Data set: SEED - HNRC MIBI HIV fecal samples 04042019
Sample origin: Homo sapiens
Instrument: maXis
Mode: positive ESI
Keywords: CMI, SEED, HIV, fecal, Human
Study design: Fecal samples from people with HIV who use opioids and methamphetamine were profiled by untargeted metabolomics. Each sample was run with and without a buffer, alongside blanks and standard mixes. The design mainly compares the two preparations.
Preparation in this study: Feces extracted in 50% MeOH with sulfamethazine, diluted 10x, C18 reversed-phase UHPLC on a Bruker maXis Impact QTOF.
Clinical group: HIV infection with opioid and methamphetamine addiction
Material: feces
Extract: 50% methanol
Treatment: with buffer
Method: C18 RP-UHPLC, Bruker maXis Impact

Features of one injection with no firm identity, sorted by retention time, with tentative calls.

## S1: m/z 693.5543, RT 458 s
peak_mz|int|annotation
552.5358|100.0|C35H70NO3+ (loss of C2H8NO4P)
553.5387|44.8|
115.0748|25.0|C6H11O2+
550.5189|22.4|C35H68NO3+ (loss of C2H10NO4P)
326.3066|14.1|C20H40NO2+
554.5394|8.2|
551.5240|6.6|
277.2164|5.1|C18H29O2+
534.5225|4.3|
Likely the lipid PE-Cer 35:0;O3 (C37H77N2O7P, [M+H]+). (p = 0.89)

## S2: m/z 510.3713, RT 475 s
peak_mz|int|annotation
142.0269|100.0|C2H9NO4P+
369.3507|92.3|
147.1164|43.0|C11H15+
161.1339|34.6|C12H17+
370.3553|28.2|
95.0855|20.9|C7H11+
109.1008|20.9|C8H13+
149.1327|20.3|C11H17+
215.1799|16.9|C16H23+
175.1495|14.6|C13H19+
135.1165|14.3|C10H15+
257.2259|13.9|
287.2774|13.3|
259.2428|11.9|C19H31+
148.1191|11.3|
133.1008|10.9|
119.0874|10.0|
243.2101|9.0|
Tentatively CC(C)CCCC(C)C1CCC2C3CC=C4CC(OP(=O)(O)OCCN)CCC4(C)C3CCC12C (C29H52NO4P, [M+H]+). (p = 0.56).
Ranked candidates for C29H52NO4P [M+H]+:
  CC(C)CCCC(C)C1CCC2C3CC=C4CC(OP(=O)(O)OCCN)CCC4(C)C3CCC12C 56%
  CC(C)CCCC(C)C1CCC2C3CC=C4CC(NCCOP(=O)(O)O)CCC4(C)C3CCC12C (in silico) 4%
  none of these 40%

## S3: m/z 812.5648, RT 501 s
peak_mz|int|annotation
552.5360|100.0|C35H70NO3+
553.5385|40.7|
550.5195|28.7|C35H68NO3+
551.5236|11.4|
554.5419|8.0|
326.3060|5.1|C20H40NO2+
Ion C41H83NO12P+, likely [M+H]+ of C41H82NO12P; structure open. (p = 0.83)

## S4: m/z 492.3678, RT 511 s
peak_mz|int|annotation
492.3674|100.0|precursor
292.1893|60.9|C15H27NNaO3+
421.3305|16.6|C24H46NaO4+ (loss of C3H5NO)
112.0400|5.0|C5H6NO2+
Ion C27H51NNaO5+, likely [M+Na]+ of C27H51NO5; structure open. A better scan would help confirm this. (p = 0.73)

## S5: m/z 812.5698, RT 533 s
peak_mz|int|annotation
552.5358|100.0|C35H70NO3+
553.5369|38.5|
550.5202|31.3|C35H68NO3+
551.5246|10.7|
326.3064|7.5|C20H40NO2+
534.5209|5.7|
554.5445|5.2|
327.3115|4.4|
Ion C41H83NO12P+, likely [M+H]+ of C41H82NO12P; structure open. (p = 0.82)

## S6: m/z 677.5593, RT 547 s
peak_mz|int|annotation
536.5421|100.0|C35H70NO2+ (loss of C2H8NO4P)
537.5449|38.7|
537.4886|15.5|
538.5380|8.1|
538.4865|4.1|
Likely the lipid PE-Cer 35:0;O2 (C37H77N2O6P, [M+H]+). (p = 0.90)

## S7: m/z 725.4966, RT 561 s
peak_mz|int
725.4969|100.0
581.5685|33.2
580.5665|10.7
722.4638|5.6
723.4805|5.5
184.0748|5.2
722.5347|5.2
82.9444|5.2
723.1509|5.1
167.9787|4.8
Tentative composition C39H74KO9+. This ion alone may not settle the call.

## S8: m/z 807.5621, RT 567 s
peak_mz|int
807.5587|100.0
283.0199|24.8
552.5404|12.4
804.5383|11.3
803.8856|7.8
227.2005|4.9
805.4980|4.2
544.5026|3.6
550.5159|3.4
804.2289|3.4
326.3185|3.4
Tentative composition C44H80NaO11+. This ion alone may not settle the call.

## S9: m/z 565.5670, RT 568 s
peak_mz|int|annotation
310.3113|100.0|C20H40NO+
282.2800|97.9|C18H36NO+
311.3160|24.5|
299.3066|22.7|C18H39N2O+
327.3381|22.5|C20H43N2O+
309.3278|19.4|C20H41N2+
283.2827|18.5|
281.2962|16.4|C18H37N2+
565.5656|5.8|precursor
328.3445|5.4|
300.3076|5.1|
Likely N-[2-(hexadecanoylamino)ethyl]octadecanamide, CCCCCCCCCCCCCCCCCC(=O)NCCNC(=O)CCCCCCCCCCCCCCC or a close isomer (C36H72N2O2, [M+H]+). Class: Fatty Acyls. (p = 0.73).
Ranked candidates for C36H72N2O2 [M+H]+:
  N-[2-(hexadecanoylamino)ethyl]octadecanamide, CCCCCCCCCCCCCCCCCC(=O)NCCNC(=O)CCCCCCCCCCCCCCC 73%
  none of these 27%

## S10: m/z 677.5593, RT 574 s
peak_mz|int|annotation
536.5399|100.0|C35H70NO2+ (loss of C2H8NO4P)
675.4810|65.4|
537.5441|44.7|
357.2801|16.0|C24H37O2+
538.5253|15.0|
358.2807|5.2|
539.5238|4.6|
Likely the lipid PE-Cer 35:0;O2 (C37H77N2O6P, [M+H]+). (p = 0.85)

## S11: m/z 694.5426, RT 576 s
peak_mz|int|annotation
414.3005|100.0|C26H40NO3+
339.2695|38.4|C24H35O+
415.3051|28.9|
321.2598|21.3|
201.1650|18.8|C15H21+
215.1803|18.0|C16H23+
158.0825|12.5|C7H12NO3+
243.2099|10.6|
229.1593|9.7|C16H21O+
558.5276|7.6|C37H68NO2+ (loss of C7H4O3)
656.4968|7.6|
229.2021|7.1|
243.1779|6.7|
107.0872|6.6|
313.2735|6.6|C19H37O3+
318.2032|6.4|
550.5126|6.3|
147.1175|6.2|C11H15+
[M+H-H2O]+ of C44H73NO6; a weak lead is CCCCCC=CCC=CCCCCCCCC(=O)OC1CCC2(C)C(CCC3C2CC(O)C2(C)C(C(C)CCC(=O)NCC(=O)O)CCC32)C1 or something close to it. (p = 0.55).
Ranked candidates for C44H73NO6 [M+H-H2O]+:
  CCCCCC=CCC=CCCCCCCCC(=O)OC1CCC2(C)C(CCC3C2CC(O)C2(C)C(C(C)CCC(=O)NCC(=O)O)CCC32)C1 55%
  none of these 45%

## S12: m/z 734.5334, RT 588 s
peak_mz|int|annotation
734.5334|100.0|precursor
454.2973|4.1|C28H40NO4+
476.2805|2.7|
659.5032|2.7|C42H68NaO4+ (loss of C2H5NO2)
716.5248|1.9|C44H71NNaO5+ (loss of H2O)
429.3347|1.8|C26H46NaO3+
415.2982|1.6|C28H40NaO+
455.2962|1.6|
427.3250|1.3|
732.5071|1.3|
Ion C44H73NNaO6+, likely [M+Na]+ of C44H73NO6; structure open. A better scan would help confirm this. (p = 0.83).
Ranked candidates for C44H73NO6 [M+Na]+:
  CCCCCC=CCC=CCCCCCCCC(=O)OC1CCC2(C)C(CCC3C2CC(O)C2(C)C(C(C)CCC(=O)NCC(=O)O)CCC32)C1 39%
  CCCCCC=CCC=CCCCCCCCC(=O)OC1CCC2(C)C(C1)CC(O)C1C2CCC2(C)C(C(C)CCC(=O)NCC(=O)O)CCC12 (in silico) 5%
  none of these 56%

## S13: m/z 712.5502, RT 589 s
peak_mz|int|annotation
414.3004|100.0|C26H40NO3+
339.2704|42.0|C24H35O+
415.3029|36.0|
710.5354|26.4|
158.0810|24.8|C7H12NO3+
454.2906|17.2|
321.2571|15.2|
304.1927|12.8|C18H26NO3+
215.1799|12.0|C16H23+
211.1482|11.1|C16H19+
340.2710|10.8|
201.1633|9.7|
318.2099|8.9|
229.1564|8.5|
416.3087|8.1|
243.1768|7.2|
121.1025|6.7|C9H13+
161.1346|6.6|
[M+H]+ of C44H73NO6; a weak lead is CCCCCC=CCC=CCCCCCCCC(=O)OC1CCC2(C)C(CCC3C2CC(O)C2(C)C(C(C)CCC(=O)NCC(=O)O)CCC32)C1 or something close to it. Class: Steroids and steroid derivatives. (p = 0.58).
Ranked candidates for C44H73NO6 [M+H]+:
  CCCCCC=CCC=CCCCCCCCC(=O)OC1CCC2(C)C(CCC3C2CC(O)C2(C)C(C(C)CCC(=O)NCC(=O)O)CCC32)C1 58%
  none of these 42%

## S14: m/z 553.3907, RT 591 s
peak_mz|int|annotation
313.1808|100.0|C15H30NaO3S+
553.3896|47.1|precursor
550.6276|15.2|
314.1841|14.8|
551.6337|12.7|
263.1991|7.4|C15H28NaO2+
315.1830|5.6|
Tentative composition C30H58NaO5S+. (p = 0.71).
Ranked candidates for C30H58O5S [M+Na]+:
  Didodecyl 3,3'-sulphinylbispropionate, CCCCCCCCCCCCOC(=O)CC[S+]([O-])CCC(=O)OCCCCCCCCCCCC 37%
  none of these 63%

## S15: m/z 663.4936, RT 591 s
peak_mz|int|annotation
663.4955|100.0|precursor
264.2694|35.4|C18H34N+
421.2762|17.2|
576.4598|16.0|C33H63NNaO5+ (loss of C3H5NO2)
265.2692|10.2|
645.4869|6.9|
422.2687|6.8|
628.5997|6.7|
577.4592|6.5|C34H61N2O5+ (loss of C2H7NaO2)
282.2800|5.7|C18H36NO+
184.8893|3.6|
435.2855|3.6|C22H40N2NaO5+
252.2726|3.4|
253.2771|3.2|
660.5823|3.1|
277.2166|2.8|C18H29O2+
558.4472|2.8|
578.4790|2.8|
[M+Na]+ of C36H68N2O7; a weak lead is Topostin D (D640), CCCCCCCCCCCCCC(CC(=O)NCC(=O)NC(CO)C(=O)O)OC(=O)CCCCCCCCCCCC(C)C or something close to it. A better scan would help confirm this. (p = 0.51).
Ranked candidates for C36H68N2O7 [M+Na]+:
  CC(C)CCCCCCCCCCCC(=O)OC(CCCCCCCCCCC(C)C)CC(=O)NCC(=O)NC(CO)C(=O)O 30%
  NAGlySer 15:0/16:0, CCCCCCCCCCCCCCC(=O)OC(CCCCCCCC)CCCCCCC(=O)NCC(=O)NC(CO)C(=O)O 13%
  Topostin D (D640), CCCCCCCCCCCCCC(CC(=O)NCC(=O)NC(CO)C(=O)O)OC(=O)CCCCCCCCCCCC(C)C 11%
  none of these 46%

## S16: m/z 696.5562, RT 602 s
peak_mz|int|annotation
414.3006|100.0|C26H40NO3+
339.2703|44.3|C24H35O+
415.3019|34.5|
158.0836|25.0|
201.1622|14.0|
669.4803|13.8|
321.2603|12.2|
215.1829|9.4|
135.1172|9.0|C10H15+
340.2737|7.9|
229.1592|6.7|C16H21O+
670.4885|6.3|
119.0854|5.7|C9H11+
161.1332|5.5|C12H17+
627.4427|5.5|
427.2541|4.8|
238.1441|4.6|C13H20NO3+
304.1875|4.4|
Ion C44H74NO5+, likely [M+H]+ of C44H73NO5; structure open. A better scan would help confirm this. (p = 0.82).
Ranked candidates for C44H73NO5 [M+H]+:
  CCCCCC=CCC=CCCCCCCCC(=O)OC1CCC2(C)C(CCC3C2CCC2(C)C(C(C)CCC(=O)NCC(=O)O)CCC32)C1 36%
  CCCCCC=CCC=CCCCCCCCC(=O)OC1CC2C(CCC3CCCCC32C)C2CCC(C(C)CCC(=O)NCC(=O)O)C12C (in silico) 4%
  none of these 60%

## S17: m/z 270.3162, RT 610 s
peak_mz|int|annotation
270.3160|100.0|precursor
186.2220|31.6|C12H28N+ (loss of C6H12)
102.1284|4.1|C6H16N+ (loss of C12H24)
Ion formula C18H40N+; adduct and structure open. Class: Organonitrogen compounds. (p = 1.00)

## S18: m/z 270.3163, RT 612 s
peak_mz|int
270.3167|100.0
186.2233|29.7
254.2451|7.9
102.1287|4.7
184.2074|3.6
Ion formula C18H40N+; adduct and structure open. A better scan would help confirm this.

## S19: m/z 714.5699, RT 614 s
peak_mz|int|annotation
414.3009|100.0|C26H40NO3+
711.5397|51.8|
339.2691|36.1|C24H35O+
415.3043|33.3|
321.2567|21.3|
712.5399|20.3|
201.1652|11.7|C15H21+
215.1788|11.5|
158.0804|9.7|
340.2728|9.1|
229.1602|7.8|C16H21O+
135.1167|7.8|C10H15+
304.1942|6.0|
161.1326|5.8|C12H17+
229.1956|5.7|C17H25+
416.3098|5.6|
306.2063|5.4|C18H28NO3+
322.2628|5.3|
Ion C44H76NO6+, likely [M+H]+ of C44H75NO6; structure open. Class: Steroids and steroid derivatives. A better scan would help confirm this. (p = 0.86).
Ranked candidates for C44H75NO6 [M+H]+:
  CCCCCCCCC=CCCCCCCCC(=O)OC1CCC2(C)C(CCC3C2CC(O)C2(C)C(C(C)CCC(=O)NCC(=O)O)CCC32)C1 (in silico) 12%
  none of these 88%

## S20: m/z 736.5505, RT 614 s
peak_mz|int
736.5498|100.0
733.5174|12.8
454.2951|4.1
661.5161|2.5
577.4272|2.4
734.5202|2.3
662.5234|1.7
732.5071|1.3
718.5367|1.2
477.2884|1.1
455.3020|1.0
Tentative composition C44H75NNaO6+. A better scan would help confirm this.

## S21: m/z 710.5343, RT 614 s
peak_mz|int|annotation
710.5346|100.0|precursor
414.3003|59.0|
339.2691|16.7|C24H35O+
321.2636|10.7|C17H37O5+
415.3052|8.4|
215.1823|4.8|
229.1945|4.5|
158.0796|4.5|C5H13NNaO3+
229.1574|4.3|C14H22NaO+
161.1341|4.2|
304.1929|4.0|
297.2566|3.8|
231.1759|3.5|C16H23O+
708.1663|3.2|
318.2070|3.0|C19H28NO3+
332.2214|3.0|C18H31NNaO3+
292.1938|2.8|
636.5129|2.6|
Ion C42H73NNaO6+, likely [M+Na]+ of C42H73NO6; structure open. This ion alone may not settle the call. (p = 0.90)

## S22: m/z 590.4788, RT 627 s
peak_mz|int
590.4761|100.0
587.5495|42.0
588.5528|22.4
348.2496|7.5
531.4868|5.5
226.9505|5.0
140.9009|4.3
Tentative composition C34H65NNaO5+.

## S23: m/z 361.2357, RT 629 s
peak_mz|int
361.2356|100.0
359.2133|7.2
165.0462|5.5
Tentative composition C20H34NaO4+. A better scan would help confirm this.

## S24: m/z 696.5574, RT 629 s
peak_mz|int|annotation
416.3182|100.0|C26H42NO3+
341.2843|45.8|C24H37O+
323.2750|40.3|C24H35+
417.3200|27.8|
342.2881|20.2|
324.2800|11.2|
226.1466|5.8|
177.1274|5.8|C12H17O+
163.1477|5.6|C12H19+
418.3287|5.6|
135.1174|5.3|C10H15+
252.1595|5.0|C14H22NO3+
158.0836|4.6|
175.1513|4.2|
161.1351|4.0|
Likely CCCCCC=CCC=CCCCCCCCC(=O)OC1CCC2(C)C(CCC3C2CCC2(C)C(C(C)CCC(=O)NCC(=O)O)CCC32)C1 or a close isomer (C44H73NO5, [M+H]+). (p = 0.71).
Ranked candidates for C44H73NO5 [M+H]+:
  CCCCCC=CCC=CCCCCCCCC(=O)OC1CCC2(C)C(CCC3C2CCC2(C)C(C(C)CCC(=O)NCC(=O)O)CCC32)C1 71%
  none of these 29%

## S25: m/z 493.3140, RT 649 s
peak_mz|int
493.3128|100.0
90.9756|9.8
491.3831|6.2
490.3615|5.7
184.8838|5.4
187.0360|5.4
Tentative composition C26H46NaO7+. This ion alone may not settle the call.
